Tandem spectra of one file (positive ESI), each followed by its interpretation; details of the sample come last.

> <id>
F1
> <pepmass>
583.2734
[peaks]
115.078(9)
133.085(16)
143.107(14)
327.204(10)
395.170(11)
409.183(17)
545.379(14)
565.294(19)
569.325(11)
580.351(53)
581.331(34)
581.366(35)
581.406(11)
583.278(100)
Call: By mass alone: 143.107 C8H15O2+. Eluted at 273 s.

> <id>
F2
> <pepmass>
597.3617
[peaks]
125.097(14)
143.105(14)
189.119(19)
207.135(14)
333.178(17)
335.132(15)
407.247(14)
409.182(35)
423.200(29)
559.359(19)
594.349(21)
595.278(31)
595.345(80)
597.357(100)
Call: By mass alone: 125.097 C8H13O+. Eluted at 282 s.

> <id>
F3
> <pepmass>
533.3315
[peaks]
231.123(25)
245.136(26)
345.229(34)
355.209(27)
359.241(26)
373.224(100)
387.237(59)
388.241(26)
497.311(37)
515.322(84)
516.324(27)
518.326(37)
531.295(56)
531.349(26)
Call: Best ion formula, uncertain: C27H49O10+. This spectrum alone may not be enough to confirm it. Eluted at 281 s.

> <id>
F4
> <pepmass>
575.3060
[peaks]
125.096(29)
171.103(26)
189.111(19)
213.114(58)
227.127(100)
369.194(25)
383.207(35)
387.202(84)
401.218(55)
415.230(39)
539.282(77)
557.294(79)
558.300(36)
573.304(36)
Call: Best ion formula, uncertain: C28H47O12+. This scan alone may not settle the call. Eluted at 283 s.

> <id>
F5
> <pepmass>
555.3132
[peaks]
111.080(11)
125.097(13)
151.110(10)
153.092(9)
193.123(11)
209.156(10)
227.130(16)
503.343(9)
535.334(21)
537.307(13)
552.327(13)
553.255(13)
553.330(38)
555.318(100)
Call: Best ion formula, uncertain: C27H48NaO10+. This ion alone may not settle the call. Eluted at 282 s.

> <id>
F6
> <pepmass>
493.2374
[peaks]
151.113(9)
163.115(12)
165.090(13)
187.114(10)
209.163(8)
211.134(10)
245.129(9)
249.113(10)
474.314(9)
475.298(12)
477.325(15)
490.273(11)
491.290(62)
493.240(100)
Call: No annotation. Eluted at 273 s.

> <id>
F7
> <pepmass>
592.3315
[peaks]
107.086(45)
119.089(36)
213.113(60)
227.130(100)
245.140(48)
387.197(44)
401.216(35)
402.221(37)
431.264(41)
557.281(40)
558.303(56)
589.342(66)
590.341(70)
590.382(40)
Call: Best ion formula, uncertain: C28H50NO12+. This scan alone may not settle the call. Eluted at 283 s.

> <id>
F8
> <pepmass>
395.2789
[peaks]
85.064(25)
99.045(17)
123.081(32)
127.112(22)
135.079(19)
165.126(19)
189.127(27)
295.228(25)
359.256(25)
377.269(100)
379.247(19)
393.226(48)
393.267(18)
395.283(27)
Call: Composition C23H39O5+; not identified further. This scan alone may not settle the call. Eluted at 261 s.

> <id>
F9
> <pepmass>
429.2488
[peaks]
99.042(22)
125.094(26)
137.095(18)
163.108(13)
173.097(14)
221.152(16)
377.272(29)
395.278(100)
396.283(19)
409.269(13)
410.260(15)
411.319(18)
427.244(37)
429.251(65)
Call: Best ion formula, uncertain: C22H37O8+. This scan alone may not settle the call. Some main peaks are unassigned, so the spectrum may be mixed. Eluted at 261 s.

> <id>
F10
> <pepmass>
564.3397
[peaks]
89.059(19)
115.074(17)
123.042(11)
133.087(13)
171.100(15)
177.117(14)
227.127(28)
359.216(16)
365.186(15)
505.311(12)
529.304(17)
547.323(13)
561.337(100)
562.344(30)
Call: Best ion formula, uncertain: C27H50NO11+. This spectrum alone may not be enough to confirm it. Eluted at 278 s.

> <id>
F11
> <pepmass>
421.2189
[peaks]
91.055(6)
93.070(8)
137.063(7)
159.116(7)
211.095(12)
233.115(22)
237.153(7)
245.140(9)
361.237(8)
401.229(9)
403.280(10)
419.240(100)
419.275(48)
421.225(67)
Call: By mass alone: 93.070 C7H9+, 91.055 C7H7+. Eluted at 265 s.

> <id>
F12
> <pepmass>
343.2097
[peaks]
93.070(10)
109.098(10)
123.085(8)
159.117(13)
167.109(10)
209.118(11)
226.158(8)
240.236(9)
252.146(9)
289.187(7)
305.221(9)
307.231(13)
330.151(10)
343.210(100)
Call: Best ion formula, uncertain: C16H32NaO6+. This ion alone may not settle the call. Eluted at 281 s.

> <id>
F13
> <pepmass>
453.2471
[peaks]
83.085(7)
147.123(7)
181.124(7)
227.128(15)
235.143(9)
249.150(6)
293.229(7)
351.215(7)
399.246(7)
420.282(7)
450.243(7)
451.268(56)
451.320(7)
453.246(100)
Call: Unknown. Eluted at 270 s.

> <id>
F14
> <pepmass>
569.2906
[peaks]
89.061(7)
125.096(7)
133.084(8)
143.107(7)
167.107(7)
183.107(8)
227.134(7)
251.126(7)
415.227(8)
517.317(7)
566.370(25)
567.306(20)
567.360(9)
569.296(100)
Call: By mass alone: 143.107 C8H15O2+, 125.096 C8H13O+. Eluted at 279 s.

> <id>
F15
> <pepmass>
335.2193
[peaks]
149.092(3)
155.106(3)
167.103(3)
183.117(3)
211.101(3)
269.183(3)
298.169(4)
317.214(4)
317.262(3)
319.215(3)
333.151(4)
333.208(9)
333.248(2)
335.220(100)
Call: Best ion formula, uncertain: C18H32NaO4+. This scan alone may not settle the call. Eluted at 271 s.

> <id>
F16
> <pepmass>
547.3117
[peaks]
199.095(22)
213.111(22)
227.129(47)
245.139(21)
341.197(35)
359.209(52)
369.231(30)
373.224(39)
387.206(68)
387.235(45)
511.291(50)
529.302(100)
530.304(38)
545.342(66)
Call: Mass differences fit H2O to 529.302, 2 H2O to 511.291. Eluted at 278 s.

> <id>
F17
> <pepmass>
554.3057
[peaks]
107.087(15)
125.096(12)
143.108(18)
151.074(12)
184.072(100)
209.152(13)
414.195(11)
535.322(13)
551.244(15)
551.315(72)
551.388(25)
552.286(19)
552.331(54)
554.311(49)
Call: By mass alone: 125.096 C8H13O+. Eluted at 261 s.

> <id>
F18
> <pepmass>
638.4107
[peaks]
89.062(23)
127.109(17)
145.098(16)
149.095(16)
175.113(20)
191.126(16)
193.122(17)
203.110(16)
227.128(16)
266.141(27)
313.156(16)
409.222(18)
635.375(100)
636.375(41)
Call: Unassigned. Eluted at 268 s.

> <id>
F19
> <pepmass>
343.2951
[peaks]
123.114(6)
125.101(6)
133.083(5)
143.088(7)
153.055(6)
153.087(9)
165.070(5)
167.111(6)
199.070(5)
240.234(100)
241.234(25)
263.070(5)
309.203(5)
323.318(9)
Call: Composition C19H39N2O3+; not identified further. This scan alone may not settle the call. Eluted at 274 s.

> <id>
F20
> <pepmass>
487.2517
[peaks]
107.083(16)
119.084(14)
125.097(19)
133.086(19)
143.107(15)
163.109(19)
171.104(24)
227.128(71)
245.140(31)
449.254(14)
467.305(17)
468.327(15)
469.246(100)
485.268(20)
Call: By mass alone: 143.107 C8H15O2+, 133.086 C6H13O3+. Often a marker: 133.086 (polyethylene glycol unit); isomers are possible. Eluted at 263 s.

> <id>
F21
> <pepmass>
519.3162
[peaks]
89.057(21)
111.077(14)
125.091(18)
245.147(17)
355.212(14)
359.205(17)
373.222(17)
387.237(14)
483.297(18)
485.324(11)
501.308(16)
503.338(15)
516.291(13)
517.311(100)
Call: No annotation. Eluted at 269 s.

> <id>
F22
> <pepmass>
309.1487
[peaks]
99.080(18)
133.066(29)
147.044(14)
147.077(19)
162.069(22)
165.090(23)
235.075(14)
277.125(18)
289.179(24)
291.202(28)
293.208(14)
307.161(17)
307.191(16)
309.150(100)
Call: Composition C20H21O3+; not identified further. This scan alone may not settle the call. Eluted at 277 s.

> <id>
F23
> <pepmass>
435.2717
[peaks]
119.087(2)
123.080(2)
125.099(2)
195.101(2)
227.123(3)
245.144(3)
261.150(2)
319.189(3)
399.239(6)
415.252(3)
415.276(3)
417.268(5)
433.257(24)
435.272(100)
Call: Best ion formula, uncertain: C23H40NaO6+. This scan alone may not settle the call. Eluted at 268 s.

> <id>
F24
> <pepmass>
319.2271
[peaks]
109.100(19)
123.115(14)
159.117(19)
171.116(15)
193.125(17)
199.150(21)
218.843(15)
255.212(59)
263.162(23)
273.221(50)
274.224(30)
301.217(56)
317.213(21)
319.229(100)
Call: Composition C20H31O3+; not identified further. This scan alone may not settle the call. Eluted at 277 s.

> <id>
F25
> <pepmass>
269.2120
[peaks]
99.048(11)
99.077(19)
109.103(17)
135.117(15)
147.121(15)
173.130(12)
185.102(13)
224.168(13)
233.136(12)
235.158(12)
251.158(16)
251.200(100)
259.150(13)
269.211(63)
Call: Composition C16H29O3+; not identified further. This scan alone may not settle the call. Eluted at 265 s.

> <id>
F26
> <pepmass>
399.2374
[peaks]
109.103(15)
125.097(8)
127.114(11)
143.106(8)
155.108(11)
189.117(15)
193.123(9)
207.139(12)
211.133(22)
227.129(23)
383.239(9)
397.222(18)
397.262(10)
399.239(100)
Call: Best ion formula, uncertain: C21H35O7+. This scan alone may not settle the call. Eluted at 267 s.

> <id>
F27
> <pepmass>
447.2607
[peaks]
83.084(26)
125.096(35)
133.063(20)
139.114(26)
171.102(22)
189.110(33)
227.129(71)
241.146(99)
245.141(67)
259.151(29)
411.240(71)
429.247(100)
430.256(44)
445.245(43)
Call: Best ion formula, uncertain: C23H35N4O5+. This scan alone may not settle the call. Eluted at 265 s.

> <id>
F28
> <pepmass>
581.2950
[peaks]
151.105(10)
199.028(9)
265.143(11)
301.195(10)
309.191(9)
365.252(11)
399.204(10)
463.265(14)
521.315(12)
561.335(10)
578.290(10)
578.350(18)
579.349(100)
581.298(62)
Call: Unassigned. Eluted at 279 s.

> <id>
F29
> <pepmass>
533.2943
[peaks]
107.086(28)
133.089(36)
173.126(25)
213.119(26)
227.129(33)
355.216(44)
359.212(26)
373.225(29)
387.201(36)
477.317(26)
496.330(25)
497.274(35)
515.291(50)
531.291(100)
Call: Best ion formula, uncertain: C24H46NaO11+. This spectrum alone may not be enough to confirm it. Eluted at 266 s.
